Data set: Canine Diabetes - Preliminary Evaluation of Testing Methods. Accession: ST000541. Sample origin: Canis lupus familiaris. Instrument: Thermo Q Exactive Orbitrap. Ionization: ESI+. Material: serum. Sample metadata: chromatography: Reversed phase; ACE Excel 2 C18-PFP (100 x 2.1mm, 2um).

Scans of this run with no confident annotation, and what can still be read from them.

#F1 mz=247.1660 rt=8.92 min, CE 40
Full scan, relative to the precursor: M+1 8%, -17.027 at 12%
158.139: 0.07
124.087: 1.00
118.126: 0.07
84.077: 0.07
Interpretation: Best ion formula, uncertain: C12H19N6+.
Assigned peaks: m/z 124.087 C6H10N3+

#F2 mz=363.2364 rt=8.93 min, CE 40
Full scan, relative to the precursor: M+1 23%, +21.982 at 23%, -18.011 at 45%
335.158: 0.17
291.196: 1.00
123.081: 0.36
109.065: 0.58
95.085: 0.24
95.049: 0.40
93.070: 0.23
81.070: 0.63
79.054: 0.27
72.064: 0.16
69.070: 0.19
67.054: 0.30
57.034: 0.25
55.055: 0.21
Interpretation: Best ion formula, uncertain: C18H35O7+. The call may need more than this one scan.
Assigned peaks: m/z 291.196 C18H27O3+; m/z 123.081 C8H11O+; m/z 109.065 C7H9O+; m/z 95.085 C7H11+; m/z 95.049 C6H7O+; m/z 93.070 C7H9+; m/z 81.070 C6H9+; m/z 79.054 C6H7+; m/z 69.070 C5H9+; m/z 67.054 C5H7+; m/z 57.034 C3H5O+; m/z 55.055 C4H7+

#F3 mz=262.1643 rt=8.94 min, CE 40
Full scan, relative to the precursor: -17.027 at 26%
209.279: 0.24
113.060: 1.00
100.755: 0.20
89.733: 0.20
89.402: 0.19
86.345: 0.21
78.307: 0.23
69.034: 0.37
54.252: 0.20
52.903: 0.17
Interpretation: Ion formula C12H24NO5+; adduct and structure open. Much of the strong signal is not assigned to this ion.

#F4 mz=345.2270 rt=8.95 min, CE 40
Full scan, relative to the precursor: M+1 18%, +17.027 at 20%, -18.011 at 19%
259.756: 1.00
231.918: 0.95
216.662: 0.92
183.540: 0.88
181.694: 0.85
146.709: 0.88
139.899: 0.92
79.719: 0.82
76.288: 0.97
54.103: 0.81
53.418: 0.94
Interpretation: Ion formula C18H33O6+; adduct and structure open. This scan alone may not settle the call. Much of the strong signal is not assigned to this ion.

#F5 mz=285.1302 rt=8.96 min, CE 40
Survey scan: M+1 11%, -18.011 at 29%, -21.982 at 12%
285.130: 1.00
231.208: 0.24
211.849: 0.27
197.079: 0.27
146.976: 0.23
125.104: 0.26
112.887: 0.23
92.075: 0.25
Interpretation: Best ion formula, uncertain: C12H22NaO6+. Another ion of the same compound would help confirm this. Much of the strong signal is not assigned to this ion.

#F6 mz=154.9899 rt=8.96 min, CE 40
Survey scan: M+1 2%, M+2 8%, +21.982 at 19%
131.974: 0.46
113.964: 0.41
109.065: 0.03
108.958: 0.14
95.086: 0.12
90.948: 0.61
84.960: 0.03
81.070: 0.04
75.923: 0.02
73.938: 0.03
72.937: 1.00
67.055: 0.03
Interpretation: Likely inorganic or metal-containing ion.

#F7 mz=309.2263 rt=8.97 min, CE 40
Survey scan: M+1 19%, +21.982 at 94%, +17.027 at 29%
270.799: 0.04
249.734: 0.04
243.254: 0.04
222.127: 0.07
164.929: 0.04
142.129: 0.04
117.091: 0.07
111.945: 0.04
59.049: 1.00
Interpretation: [M+H]+ of C15H32O6, probably PPG (5), CC(O)COC(C)COC(C)COC(C)COC(C)CO.
Assigned peaks: m/z 117.091 C6H13O2+; m/z 59.049 C3H7O+
Possible structures for C15H32O6 [M+H]+ (probability): PPG (5), CC(O)COC(C)COC(C)COC(C)COC(C)CO (74%); none of these (26%)

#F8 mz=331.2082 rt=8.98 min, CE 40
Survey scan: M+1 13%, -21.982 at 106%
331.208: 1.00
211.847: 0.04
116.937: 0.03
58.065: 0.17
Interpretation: Best ion formula, uncertain: C15H32NaO6+. Another ion of the same compound would help confirm this.

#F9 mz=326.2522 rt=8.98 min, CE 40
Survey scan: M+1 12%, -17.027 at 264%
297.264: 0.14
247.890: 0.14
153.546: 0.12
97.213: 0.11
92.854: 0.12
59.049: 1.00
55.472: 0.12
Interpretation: Best ion formula, uncertain: C15H36NO6+. Another ion of the same compound would help confirm this.
Assigned peaks: m/z 59.049 C3H7O+

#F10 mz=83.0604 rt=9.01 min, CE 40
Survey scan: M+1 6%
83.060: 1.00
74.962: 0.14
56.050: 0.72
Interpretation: Ion formula C4H7N2+; adduct and structure open. This scan alone may not settle the call.
Assigned peaks: m/z 83.060 C4H7N2+ precursor; m/z 56.050 C3H6N+
Possible structures for C4H6N2 [M+H]+ (probability): Fomepizole, Cc1cn[nH]c1 (19%); 1-Methylimidazole, Cn1ccnc1 (5%); none of these (76%)

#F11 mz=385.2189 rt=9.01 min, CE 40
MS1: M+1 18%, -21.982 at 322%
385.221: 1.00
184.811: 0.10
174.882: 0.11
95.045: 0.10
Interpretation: Ion formula C18H34NaO7+; adduct and structure open. Another ion of the same compound would help confirm this.

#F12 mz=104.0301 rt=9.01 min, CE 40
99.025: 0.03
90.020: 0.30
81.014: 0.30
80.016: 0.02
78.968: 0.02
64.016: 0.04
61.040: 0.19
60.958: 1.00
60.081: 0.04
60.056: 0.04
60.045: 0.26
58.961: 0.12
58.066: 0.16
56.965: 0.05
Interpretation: No confident match or formula.

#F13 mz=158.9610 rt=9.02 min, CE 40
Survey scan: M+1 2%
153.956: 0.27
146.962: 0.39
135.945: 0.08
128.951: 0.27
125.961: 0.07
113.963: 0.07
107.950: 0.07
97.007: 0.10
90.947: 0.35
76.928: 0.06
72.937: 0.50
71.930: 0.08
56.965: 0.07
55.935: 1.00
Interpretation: Likely inorganic or metal-containing ion.

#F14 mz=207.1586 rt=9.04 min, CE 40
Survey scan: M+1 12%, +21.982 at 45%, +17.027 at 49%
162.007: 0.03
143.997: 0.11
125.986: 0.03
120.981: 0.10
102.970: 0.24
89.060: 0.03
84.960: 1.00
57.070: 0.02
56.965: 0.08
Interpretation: Best ion formula, uncertain: C10H23O4+. The call may need more than this one scan. Much of the strong signal is not assigned to this ion.

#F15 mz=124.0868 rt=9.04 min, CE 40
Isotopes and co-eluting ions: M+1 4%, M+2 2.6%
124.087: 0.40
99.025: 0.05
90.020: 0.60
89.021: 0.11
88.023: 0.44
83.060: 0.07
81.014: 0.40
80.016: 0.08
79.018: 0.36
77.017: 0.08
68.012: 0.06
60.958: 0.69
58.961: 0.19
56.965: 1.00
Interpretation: Best ion formula, uncertain: C6H10N3+. This scan alone may not settle the call. Much of the strong signal is not assigned to this ion.

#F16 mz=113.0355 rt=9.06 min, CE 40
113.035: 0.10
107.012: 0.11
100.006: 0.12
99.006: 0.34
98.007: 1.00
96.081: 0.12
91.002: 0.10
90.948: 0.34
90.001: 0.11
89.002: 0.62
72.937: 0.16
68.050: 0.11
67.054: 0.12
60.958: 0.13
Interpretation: No annotation. The spectrum may be mixed.

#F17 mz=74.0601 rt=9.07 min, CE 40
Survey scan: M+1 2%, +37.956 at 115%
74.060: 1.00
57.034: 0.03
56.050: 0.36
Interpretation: [M+H]+ of C3H7NO; best candidate, uncertain: Aminoacetone, CC(=O)CN.
Assigned peaks: m/z 74.060 C3H8NO+ precursor; m/z 57.034 C3H5O+; m/z 56.050 C3H6N+
Possible structures for C3H7NO [M+H]+ (probability): Aminoacetone, CC(=O)CN (52%); none of these (48%)

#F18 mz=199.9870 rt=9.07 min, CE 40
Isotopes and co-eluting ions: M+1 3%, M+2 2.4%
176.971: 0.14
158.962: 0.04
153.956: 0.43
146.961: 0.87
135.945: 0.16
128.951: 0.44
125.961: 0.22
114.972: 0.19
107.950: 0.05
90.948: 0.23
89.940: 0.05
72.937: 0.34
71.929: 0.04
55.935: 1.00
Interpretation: Likely inorganic or metal-containing ion.

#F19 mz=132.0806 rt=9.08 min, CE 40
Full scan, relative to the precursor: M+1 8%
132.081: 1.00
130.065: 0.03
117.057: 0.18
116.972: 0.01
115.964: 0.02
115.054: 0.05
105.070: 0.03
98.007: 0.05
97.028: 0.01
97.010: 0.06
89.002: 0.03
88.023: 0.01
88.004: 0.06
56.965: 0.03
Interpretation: Ion formula C9H10N+; adduct and structure open.

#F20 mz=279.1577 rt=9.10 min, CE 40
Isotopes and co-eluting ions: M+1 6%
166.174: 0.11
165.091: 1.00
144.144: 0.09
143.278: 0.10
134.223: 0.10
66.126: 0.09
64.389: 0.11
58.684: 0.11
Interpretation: C16H23O4+; most likely C16H22O4 as [M+H]+. No structure assigned. This scan alone may not settle the call.
Assigned peaks: m/z 165.091 C10H13O2+
Possible structures for C16H22O4 [M+H]+ (probability): alpha-Cehc, Cc1c(C)c2c(c(C)c1O)CCC(C)(CCC(=O)O)O2 (46%); Cc1c(C)c2c(c(C)c1O)CC(CCC(=O)O)C(C)O2 (7%); alpha-tocopheronolactone, Cc1c(C)c(O)c(CCC2(C)CCC(=O)O2)c(C)c1O (5%); Cc1c(C)c2c(c(C)c1O)CC(CC(=O)O)C(C)(C)O2 (4%); none of these (38%)

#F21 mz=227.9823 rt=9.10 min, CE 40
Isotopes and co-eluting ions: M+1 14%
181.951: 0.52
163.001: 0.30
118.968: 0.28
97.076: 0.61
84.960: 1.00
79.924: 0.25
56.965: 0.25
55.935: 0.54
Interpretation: Likely inorganic or metal-containing ion.

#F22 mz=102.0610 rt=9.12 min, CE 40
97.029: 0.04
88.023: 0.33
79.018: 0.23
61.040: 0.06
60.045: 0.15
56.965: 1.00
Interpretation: No annotation. The spectrum may be mixed.

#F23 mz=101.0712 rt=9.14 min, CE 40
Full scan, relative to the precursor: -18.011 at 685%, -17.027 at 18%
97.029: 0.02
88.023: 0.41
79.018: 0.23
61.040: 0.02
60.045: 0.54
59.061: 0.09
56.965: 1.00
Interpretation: Best ion formula, uncertain: C4H9N2O+. Another ion of the same compound would help confirm this. Much of the strong signal is not assigned to this ion.

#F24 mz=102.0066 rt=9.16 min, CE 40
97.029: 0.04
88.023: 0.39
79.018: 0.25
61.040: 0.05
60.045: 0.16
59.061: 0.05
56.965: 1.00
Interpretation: No annotation. The spectrum may be mixed.

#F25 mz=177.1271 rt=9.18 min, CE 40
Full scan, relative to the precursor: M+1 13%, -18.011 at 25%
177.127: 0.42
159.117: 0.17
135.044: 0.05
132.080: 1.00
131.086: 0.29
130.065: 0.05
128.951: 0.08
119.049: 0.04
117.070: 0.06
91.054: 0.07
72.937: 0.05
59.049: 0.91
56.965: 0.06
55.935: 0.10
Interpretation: Ion formula C12H17O+; adduct and structure open.
Assigned peaks: m/z 177.127 C12H17O+ precursor; m/z 159.117 C12H15+; m/z 131.086 C10H11+; m/z 119.049 C8H7O+; m/z 117.070 C9H9+; m/z 91.054 C7H7+; m/z 59.049 C3H7O+

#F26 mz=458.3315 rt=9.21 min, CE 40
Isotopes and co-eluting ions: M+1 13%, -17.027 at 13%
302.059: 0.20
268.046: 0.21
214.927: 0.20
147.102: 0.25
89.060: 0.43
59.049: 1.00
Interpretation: C21H48NO9+; most likely C21H44O9 as [M+NH4]+. No structure assigned. Class: Organooxygen compounds. This scan alone may not settle the call.
Assigned peaks: m/z 147.102 C7H15O3+; m/z 89.060 C4H9O2+; m/z 59.049 C3H7O+
Possible structures for C21H44O9 [M+NH4]+ (probability): CCCCOCCOCCOCCOCCOCCOCCOCCOCCOC (15%); none of these (85%)

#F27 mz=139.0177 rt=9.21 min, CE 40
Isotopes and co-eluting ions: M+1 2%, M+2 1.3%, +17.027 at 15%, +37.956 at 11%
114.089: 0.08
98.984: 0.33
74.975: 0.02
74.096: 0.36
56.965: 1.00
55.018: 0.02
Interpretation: Likely inorganic or metal-containing ion.

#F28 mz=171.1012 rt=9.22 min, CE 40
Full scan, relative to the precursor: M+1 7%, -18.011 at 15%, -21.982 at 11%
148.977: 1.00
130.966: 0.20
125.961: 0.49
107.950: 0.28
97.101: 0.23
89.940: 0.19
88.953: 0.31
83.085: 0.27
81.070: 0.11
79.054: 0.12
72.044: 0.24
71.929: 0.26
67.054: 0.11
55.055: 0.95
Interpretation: Ion formula C9H15O3+; adduct and structure open. This scan alone may not settle the call. Much of the strong signal is not assigned to this ion.

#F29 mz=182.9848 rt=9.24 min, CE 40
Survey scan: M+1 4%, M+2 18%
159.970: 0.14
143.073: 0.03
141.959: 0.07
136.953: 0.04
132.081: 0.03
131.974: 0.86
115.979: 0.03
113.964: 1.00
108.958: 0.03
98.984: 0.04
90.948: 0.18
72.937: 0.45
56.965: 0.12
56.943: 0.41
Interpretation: Likely inorganic or metal-containing ion.
